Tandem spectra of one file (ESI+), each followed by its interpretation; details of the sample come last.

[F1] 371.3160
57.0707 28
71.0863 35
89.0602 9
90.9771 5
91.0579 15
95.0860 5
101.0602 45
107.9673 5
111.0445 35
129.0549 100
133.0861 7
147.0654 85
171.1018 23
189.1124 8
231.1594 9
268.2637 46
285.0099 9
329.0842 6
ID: [M+H]+ of C22H42O4; best candidate, uncertain: Di(2-ethylhexyl) adipate, CCCCC(CC)COC(=O)CCCCC(=O)OCC(CC)CCCC. Observed at 13.5 min. CE 27.5.
Annotated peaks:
  57.0707 C4H9+
  71.0863 C5H11+
  95.0860 C7H11+
  101.0602 C5H9O2+
  111.0445 C6H7O2+
  129.0549 C6H9O3+
  147.0654 C6H11O4+
  171.1018 C9H15O3+
  189.1124 C9H17O4+
  231.1594 C12H23O4+
Structure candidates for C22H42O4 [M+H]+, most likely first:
  0.68 Di(2-ethylhexyl) adipate, CCCCC(CC)COC(=O)CCCCC(=O)OCC(CC)CCCC
  0.08 Dioctyl adipate, CCCCCCCCOC(=O)CCCCC(=O)OCCCCCCCC
  0.24 none of these

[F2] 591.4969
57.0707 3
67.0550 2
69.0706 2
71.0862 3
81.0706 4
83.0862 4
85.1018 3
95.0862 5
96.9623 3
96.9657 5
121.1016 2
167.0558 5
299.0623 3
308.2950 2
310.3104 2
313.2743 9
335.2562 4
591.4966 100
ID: Ion C35H68NaO5+, likely [M+Na]+ of C35H68O5; structure open. Likely class: Glycerolipids. Observed at 13.6 min. CE 27.5.
Annotated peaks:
  57.0707 C4H9+
  67.0550 C5H7+
  69.0706 C5H9+
  71.0862 C5H11+
  81.0706 C6H9+
  83.0862 C6H11+
  85.1018 C6H13+
  95.0862 C7H11+
  313.2743 C19H37O3+
  335.2562 C19H36NaO3+
  591.4966 C35H68NaO5+ precursor

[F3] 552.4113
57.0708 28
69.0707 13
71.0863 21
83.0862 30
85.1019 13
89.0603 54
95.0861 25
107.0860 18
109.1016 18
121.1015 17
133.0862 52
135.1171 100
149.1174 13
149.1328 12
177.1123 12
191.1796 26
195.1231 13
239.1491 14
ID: Best ion formula, uncertain: C28H58NO9+. Observed at 13.6 min. CE 27.5.
Annotated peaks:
  57.0708 C4H9+
  69.0707 C5H9+
  71.0863 C5H11+
  83.0862 C6H11+
  85.1019 C6H13+
  89.0603 C4H9O2+
  95.0861 C7H11+
  107.0860 C8H11+
  109.1016 C8H13+
  133.0862 C6H13O3+
  149.1174 C7H17O3+
  149.1328 C11H17+
  177.1123 C8H17O4+
  191.1796 C14H23+
  195.1231 C8H19O5+
  239.1491 C10H23O6+

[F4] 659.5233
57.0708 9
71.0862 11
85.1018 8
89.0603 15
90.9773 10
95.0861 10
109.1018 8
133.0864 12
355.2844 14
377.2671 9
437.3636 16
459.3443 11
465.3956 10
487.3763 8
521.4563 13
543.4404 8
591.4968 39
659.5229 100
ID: Best ion formula, uncertain: C39H72NaO6+. Observed at 13.7 min. CE 27.5.
Annotated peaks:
  57.0708 C4H9+
  71.0862 C5H11+
  85.1018 C6H13+
  95.0861 C7H11+
  109.1018 C8H13+
  355.2844 C19H40NaO4+
  377.2671 C21H38NaO4+
  465.3956 C29H53O4+
  487.3763 C29H52NaO4+
  521.4563 C31H62NaO4+
  543.4404 C33H60NaO4+
  591.4968 C35H68NaO5+
  659.5229 C39H72NaO6+ precursor

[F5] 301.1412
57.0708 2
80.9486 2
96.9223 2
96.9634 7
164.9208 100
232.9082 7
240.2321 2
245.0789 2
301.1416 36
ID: The ion is C16H22NaO4+. This ion alone may not settle the call. Much of the strong signal is not assigned to this ion. Observed at 13.7 min. CE 27.5.

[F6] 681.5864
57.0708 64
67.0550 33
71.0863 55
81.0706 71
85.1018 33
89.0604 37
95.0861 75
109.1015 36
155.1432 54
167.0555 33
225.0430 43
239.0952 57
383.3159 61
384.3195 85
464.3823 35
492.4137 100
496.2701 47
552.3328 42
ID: The ion is C41H78NO6+. The selected precursor is its M+1 isotope peak. Observed at 13.7 min. CE 27.5.

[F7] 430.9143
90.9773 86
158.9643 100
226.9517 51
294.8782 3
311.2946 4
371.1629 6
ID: Likely salt cluster ion: C6H6O12Na7+. Observed at 13.7 min. CE 27.5.

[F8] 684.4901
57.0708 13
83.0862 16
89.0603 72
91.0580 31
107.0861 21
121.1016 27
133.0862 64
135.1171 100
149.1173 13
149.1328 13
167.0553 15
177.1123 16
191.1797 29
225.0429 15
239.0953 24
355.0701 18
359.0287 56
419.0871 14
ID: Best ion formula, uncertain: C34H70NO12+. This spectrum alone may not be enough to confirm it. Observed at 13.7 min. CE 27.5.
Annotated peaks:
  57.0708 C4H9+
  83.0862 C6H11+
  89.0603 C4H9O2+
  107.0861 C8H11+
  133.0862 C6H13O3+
  149.1173 C7H17O3+
  149.1328 C11H17+
  167.0553 C5H11O6+
  177.1123 C8H17O4+
  191.1797 C14H23+
  239.0953 C15H13NO2+•

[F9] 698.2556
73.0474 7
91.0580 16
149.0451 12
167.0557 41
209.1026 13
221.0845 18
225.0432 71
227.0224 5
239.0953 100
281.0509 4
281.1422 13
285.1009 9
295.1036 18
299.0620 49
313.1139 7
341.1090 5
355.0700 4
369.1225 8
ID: Likely siloxane background ion. Observed at 13.7 min. CE 27.5.

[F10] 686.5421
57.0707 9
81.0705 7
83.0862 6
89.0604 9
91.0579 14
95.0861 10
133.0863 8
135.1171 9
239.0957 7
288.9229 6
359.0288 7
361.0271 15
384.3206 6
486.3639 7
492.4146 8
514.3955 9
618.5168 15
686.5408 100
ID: The ion is C41H74NaO6+. The selected precursor is its M+1 isotope peak. Observed at 13.7 min. CE 27.5.

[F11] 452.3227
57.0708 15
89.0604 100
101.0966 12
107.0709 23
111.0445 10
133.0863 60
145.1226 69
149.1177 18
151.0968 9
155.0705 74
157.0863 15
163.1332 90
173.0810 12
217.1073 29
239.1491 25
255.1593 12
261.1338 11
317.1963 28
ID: Likely Bis[2-(2-butoxyethoxy)ethyl] hexandioate, CCCCOCCOCCOC(=O)CCCCC(=O)OCCOCCOCCCC (C22H42O8, [M+NH4]+). Observed at 13.7 min. CE 27.5.
Annotated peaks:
  57.0708 C4H9+
  89.0604 C4H9O2+
  101.0966 C6H13O+
  107.0709 C4H11O3+
  111.0445 C6H7O2+
  133.0863 C6H13O3+
  145.1226 C8H17O2+
  149.1177 C7H17O3+
  151.0968 C6H15O4+
  155.0705 C8H11O3+
  157.0863 C8H13O3+
  163.1332 C8H19O3+
  173.0810 C8H13O4+
  217.1073 C10H17O5+
  239.1491 C10H23O6+
Structure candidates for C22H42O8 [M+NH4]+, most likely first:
  0.72 Bis[2-(2-butoxyethoxy)ethyl] hexandioate, CCCCOCCOCCOC(=O)CCCCC(=O)OCCOCCOCCCC
  0.28 none of these

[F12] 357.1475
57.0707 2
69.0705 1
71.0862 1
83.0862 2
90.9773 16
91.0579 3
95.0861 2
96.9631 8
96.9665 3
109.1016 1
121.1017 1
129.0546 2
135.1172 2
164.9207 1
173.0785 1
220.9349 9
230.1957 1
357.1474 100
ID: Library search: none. Formula: undetermined. Fragments with one fitting formula: 109.1016 C8H13+, 95.0861 C7H11+, 83.0862 C6H11+, 71.0862 C5H11+, 69.0705 C5H9+, 57.0707 C4H9+. Observed at 13.7 min. CE 27.5.

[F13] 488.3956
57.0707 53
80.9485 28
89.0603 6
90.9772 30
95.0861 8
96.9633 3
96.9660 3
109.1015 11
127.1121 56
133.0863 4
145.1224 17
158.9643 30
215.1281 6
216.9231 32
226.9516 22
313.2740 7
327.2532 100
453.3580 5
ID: The ion is C27H54NO6+. Observed at 13.7 min. CE 27.5.

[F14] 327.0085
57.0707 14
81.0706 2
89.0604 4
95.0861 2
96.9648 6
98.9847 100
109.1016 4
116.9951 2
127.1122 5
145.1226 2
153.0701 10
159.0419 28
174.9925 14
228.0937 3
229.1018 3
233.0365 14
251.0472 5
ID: Best ion formula, uncertain: C9H19Cl3O4P+. The spectrum may be mixed. Observed at 13.8 min. CE 27.5.

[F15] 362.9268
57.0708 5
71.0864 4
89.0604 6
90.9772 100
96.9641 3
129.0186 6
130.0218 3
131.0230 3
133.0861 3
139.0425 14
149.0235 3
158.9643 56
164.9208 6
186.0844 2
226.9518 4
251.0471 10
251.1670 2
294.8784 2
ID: Likely salt cluster ion: C5H5O10Na6+. Observed at 13.8 min. CE 27.5.

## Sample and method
Source: Homo sapiens
MS platform: Thermo Q Exactive Orbitrap
Preparation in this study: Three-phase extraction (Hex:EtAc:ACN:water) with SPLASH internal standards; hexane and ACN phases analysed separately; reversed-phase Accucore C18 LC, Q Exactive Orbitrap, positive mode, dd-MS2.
This injection: material: adipose tissue; extract: hexane phase (neutral lipids); clinical group: healthy; extraction phase: HEX; chromatography: Reversed phase; Thermo Accucore C18 (150 x 2.1mm,2.6um)
Data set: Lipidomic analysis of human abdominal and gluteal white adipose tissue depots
